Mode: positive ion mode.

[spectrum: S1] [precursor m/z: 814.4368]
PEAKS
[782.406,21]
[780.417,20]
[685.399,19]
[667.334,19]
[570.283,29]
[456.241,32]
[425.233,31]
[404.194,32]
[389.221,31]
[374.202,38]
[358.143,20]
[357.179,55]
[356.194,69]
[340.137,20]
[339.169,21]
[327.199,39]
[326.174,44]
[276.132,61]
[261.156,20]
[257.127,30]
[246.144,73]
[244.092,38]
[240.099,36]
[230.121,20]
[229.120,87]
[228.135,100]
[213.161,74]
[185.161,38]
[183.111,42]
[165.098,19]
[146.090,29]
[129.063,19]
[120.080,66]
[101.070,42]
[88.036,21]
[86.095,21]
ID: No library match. Formula: undetermined. Losses from the precursor: CH4O to 782.406. By mass alone: 101.070 C4H9N2O+. Elutes at 6.6 min.

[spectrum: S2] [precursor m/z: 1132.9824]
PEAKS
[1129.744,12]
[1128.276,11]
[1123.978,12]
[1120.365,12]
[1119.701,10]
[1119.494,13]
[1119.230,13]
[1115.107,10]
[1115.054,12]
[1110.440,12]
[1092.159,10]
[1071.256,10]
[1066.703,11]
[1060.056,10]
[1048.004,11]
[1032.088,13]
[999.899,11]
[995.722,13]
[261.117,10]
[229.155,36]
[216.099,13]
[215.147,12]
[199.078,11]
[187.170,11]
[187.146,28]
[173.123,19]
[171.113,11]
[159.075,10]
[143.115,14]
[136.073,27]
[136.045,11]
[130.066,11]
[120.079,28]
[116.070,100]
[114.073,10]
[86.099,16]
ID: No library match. Formula: undetermined. By mass alone: 130.066 C9H8N+, 116.070 C5H10NO2+. Elutes at 6.6 min.

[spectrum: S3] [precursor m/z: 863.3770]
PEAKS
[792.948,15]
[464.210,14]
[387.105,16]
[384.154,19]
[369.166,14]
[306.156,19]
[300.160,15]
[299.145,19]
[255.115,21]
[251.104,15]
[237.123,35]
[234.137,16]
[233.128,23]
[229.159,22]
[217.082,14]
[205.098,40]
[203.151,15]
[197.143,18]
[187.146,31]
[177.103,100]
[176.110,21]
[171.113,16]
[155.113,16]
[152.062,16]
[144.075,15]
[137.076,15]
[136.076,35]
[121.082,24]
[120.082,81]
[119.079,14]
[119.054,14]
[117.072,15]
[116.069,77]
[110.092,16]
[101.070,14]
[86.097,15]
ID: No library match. Formula: undetermined. By mass alone: 136.076 C8H10NO+, 101.070 C4H9N2O+, 86.097 C5H12N+. Possible markers: 136.076 (tyrosine immonium), 86.097 (leucine or isoleucine immonium). Elutes at 6.7 min.

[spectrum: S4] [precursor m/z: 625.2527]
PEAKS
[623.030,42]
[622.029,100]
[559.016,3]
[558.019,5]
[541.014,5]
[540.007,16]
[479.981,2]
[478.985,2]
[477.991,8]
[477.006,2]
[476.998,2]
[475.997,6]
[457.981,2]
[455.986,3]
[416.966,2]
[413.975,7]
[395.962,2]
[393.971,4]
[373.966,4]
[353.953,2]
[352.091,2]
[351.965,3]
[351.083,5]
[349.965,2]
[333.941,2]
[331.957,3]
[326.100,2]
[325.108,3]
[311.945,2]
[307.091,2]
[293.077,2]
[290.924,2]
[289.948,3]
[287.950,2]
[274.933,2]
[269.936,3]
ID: Best ion formula, uncertain: C36H37N2O8+. Some main peaks are unassigned, so the spectrum may be mixed. Elutes at 7.0 min.

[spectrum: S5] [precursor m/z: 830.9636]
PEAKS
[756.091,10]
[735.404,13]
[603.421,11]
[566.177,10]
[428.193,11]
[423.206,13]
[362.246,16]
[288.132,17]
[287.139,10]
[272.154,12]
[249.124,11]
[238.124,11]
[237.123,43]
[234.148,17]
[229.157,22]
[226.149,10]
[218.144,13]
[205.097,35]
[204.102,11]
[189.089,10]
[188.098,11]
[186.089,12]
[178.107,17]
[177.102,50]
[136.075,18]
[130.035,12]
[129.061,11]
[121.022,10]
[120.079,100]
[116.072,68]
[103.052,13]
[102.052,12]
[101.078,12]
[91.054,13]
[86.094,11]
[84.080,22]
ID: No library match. Formula: undetermined. By mass alone: 116.072 C5H10NO2+, 91.054 C7H7+, 84.080 C5H10N+. Possible markers: 84.080 (lysine or pipecolate immonium). Elutes at 7.0 min.

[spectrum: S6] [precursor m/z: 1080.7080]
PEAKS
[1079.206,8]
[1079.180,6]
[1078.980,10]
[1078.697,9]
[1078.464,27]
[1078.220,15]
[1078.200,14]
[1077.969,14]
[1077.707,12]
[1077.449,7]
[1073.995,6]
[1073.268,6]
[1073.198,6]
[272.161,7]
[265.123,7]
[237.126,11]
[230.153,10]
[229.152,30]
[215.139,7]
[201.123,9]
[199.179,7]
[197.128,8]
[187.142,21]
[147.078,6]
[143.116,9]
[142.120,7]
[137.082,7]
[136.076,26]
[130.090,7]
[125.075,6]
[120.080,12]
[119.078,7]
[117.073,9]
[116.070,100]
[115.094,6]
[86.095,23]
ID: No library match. Formula: undetermined. By mass alone: 116.070 C5H10NO2+, 86.095 C5H12N+. Possible markers: 86.095 (leucine or isoleucine immonium). Elutes at 7.1 min.

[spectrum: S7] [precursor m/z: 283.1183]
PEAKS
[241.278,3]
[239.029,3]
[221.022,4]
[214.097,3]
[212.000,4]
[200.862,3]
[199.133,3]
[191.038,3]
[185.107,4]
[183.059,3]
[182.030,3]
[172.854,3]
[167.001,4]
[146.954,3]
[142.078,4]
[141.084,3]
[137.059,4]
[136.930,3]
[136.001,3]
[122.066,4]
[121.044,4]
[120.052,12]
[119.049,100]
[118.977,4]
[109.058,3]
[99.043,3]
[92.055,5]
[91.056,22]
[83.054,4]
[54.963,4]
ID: Ion C14H19O6+, likely [M+H]+ of C14H18O6; structure open. A better scan would help confirm this. Estimated probability 0.76. Elutes at 7.1 min.
Assigned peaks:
- m/z 119.049 C8H7O+
- m/z 137.059 C8H9O2+

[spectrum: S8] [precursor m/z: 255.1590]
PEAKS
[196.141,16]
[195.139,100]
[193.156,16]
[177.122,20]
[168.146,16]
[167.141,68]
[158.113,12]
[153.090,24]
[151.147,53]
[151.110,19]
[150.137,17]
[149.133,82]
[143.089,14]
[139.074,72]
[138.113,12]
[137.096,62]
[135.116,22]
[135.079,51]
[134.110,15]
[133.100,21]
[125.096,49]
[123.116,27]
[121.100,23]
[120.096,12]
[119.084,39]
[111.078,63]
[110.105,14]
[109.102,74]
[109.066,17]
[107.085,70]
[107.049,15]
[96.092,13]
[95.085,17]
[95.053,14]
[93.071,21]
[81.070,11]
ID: Best ion formula, uncertain: C12H24NaO4+. Estimated probability 0.80. Elutes at 7.1 min.
Assigned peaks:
- m/z 81.070 C6H9+
- m/z 93.071 C7H9+
- m/z 95.085 C7H11+
- m/z 107.049 C7H7O+
- m/z 107.085 C8H11+
- m/z 109.066 C7H9O+
- m/z 109.102 C8H13+
- m/z 111.078 C5H12NaO+
- m/z 121.100 C9H13+
- m/z 123.116 C9H15+
- m/z 125.096 C8H13O+
- m/z 135.116 C10H15+
- m/z 137.096 C9H13O+
- m/z 149.133 C11H17+
- m/z 153.090 C9H13O2+
- m/z 167.141 C9H20NaO+ loss of C3H4O3
- m/z 193.156 C11H22NaO+ loss of CH2O3
- m/z 195.139 C12H19O2+ loss of H5NaO2

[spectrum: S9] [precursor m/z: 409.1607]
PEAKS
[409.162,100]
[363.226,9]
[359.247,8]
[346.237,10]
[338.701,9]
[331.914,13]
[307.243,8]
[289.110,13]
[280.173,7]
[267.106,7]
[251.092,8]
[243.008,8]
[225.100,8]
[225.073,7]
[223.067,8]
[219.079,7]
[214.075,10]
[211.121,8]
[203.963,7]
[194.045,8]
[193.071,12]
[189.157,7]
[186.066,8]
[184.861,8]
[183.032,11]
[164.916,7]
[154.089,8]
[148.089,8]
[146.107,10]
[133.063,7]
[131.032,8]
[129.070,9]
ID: Best ion formula, uncertain: C22H26NaO6+. Another ion of the same compound would help confirm this. Elutes at 7.2 min.

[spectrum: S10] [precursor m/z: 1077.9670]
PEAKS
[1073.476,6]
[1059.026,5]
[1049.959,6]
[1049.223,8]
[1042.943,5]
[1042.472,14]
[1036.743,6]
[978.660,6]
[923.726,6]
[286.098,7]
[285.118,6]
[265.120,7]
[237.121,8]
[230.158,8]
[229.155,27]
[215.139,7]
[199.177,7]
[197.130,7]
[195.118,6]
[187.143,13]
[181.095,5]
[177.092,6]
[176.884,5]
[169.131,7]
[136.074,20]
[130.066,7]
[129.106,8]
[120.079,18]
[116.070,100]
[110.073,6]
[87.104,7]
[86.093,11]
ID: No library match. Formula: undetermined. By mass alone: 130.066 C9H8N+, 116.070 C5H10NO2+. Elutes at 7.2 min.

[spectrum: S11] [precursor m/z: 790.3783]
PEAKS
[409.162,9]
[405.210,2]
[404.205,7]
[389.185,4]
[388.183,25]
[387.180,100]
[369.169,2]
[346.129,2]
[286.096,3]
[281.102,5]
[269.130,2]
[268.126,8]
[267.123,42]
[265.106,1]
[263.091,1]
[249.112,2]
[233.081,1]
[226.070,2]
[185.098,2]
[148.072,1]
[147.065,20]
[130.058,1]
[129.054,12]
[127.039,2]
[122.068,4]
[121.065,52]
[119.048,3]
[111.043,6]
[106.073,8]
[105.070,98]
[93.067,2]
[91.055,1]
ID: Ion C44H56NO12+, likely [2M+NH4]+ of C22H26O6; structure open. Another ion of the same compound would help confirm this. Estimated probability 0.72. Elutes at 7.5 min.
Assigned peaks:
- m/z 105.070 C8H9+
- m/z 111.043 C6H7O2+
- m/z 121.065 C8H9O+
- m/z 129.054 C6H9O3+
- m/z 147.065 C6H11O4+
- m/z 267.123 C14H19O5+
- m/z 281.102 C14H17O6+
- m/z 387.180 C22H27O6+
- m/z 404.205 C22H30NO6+
- m/z 409.162 C24H25O6+

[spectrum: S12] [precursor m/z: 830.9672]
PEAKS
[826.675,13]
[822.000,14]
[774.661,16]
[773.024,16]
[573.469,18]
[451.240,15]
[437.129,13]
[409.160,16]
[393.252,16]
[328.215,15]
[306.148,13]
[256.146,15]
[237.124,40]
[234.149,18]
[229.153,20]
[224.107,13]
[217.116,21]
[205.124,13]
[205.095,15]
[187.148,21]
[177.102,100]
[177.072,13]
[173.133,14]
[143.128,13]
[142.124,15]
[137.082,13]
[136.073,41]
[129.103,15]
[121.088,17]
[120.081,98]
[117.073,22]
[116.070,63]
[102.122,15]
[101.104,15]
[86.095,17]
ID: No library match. Formula: undetermined. By mass alone: 173.133 C13H17+, 120.081 C8H10N+, 116.070 C5H10NO2+. Possible markers: 120.081 (phenylalanine immonium). Elutes at 7.5 min.

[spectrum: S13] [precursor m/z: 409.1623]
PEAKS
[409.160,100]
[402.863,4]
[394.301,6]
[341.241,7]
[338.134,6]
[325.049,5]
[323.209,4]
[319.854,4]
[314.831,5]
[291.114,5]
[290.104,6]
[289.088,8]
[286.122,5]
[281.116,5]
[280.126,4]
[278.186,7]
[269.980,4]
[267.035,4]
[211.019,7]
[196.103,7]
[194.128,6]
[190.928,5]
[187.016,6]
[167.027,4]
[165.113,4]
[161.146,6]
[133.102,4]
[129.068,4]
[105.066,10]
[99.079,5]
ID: Composition C22H26NaO6+; not identified further. Another ion of the same compound would help confirm this. Elutes at 7.5 min.

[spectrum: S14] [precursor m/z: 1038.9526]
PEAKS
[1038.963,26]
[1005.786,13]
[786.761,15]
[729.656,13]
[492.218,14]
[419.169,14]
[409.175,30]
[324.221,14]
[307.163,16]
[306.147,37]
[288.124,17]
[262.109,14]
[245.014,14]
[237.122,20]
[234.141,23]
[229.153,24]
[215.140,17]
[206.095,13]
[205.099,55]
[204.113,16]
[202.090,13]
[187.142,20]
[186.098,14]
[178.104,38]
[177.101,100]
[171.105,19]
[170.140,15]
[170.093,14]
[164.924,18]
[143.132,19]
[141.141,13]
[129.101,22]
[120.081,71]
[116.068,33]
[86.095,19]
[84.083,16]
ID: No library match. Formula: undetermined. By mass alone: 120.081 C8H10N+, 86.095 C5H12N+. Possible markers: 120.081 (phenylalanine immonium), 86.095 (leucine or isoleucine immonium). Elutes at 7.9 min.

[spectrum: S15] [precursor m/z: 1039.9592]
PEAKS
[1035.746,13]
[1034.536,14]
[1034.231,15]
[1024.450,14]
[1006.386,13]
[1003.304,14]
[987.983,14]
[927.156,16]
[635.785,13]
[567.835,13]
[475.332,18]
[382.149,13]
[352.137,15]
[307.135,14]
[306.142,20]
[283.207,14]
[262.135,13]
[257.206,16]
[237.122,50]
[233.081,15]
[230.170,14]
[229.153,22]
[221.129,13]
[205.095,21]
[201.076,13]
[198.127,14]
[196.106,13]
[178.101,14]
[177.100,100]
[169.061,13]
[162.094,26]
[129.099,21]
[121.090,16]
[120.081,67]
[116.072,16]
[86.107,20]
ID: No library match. Formula: undetermined. By mass alone: 120.081 C8H10N+, 116.072 C5H10NO2+. Possible markers: 120.081 (phenylalanine immonium). Elutes at 8.0 min.

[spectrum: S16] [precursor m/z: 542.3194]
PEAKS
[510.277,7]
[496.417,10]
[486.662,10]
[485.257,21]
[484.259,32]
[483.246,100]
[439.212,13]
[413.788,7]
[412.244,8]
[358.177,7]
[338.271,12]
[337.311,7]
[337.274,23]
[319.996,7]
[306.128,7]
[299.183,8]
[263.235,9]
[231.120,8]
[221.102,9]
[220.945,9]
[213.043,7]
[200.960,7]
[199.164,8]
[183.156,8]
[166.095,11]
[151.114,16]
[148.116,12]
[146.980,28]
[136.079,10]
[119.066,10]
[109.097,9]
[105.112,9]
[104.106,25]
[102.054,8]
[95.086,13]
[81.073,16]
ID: Tentatively the lipid LPC 18:2 (C26H50NO7P, [M+Na]+). Estimated probability 0.58. Elutes at 8.5 min.
Assigned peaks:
- m/z 95.086 C7H11+
- m/z 102.054 C4H8NO2+
- m/z 104.106 C5H14NO+
- m/z 337.311 C22H41O2+
- m/z 483.246 C23H41NaO7P+ loss of C3H9N

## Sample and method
Organism or sample type: Solanum tuberosum
Acquired on: maXis Impact
Treatment: Fries
Strain: All Blue
Method: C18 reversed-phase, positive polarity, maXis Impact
Material: potato tuber
Flesh color: Purple
Study: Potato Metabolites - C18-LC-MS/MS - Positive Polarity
Tags: Potato metabolites
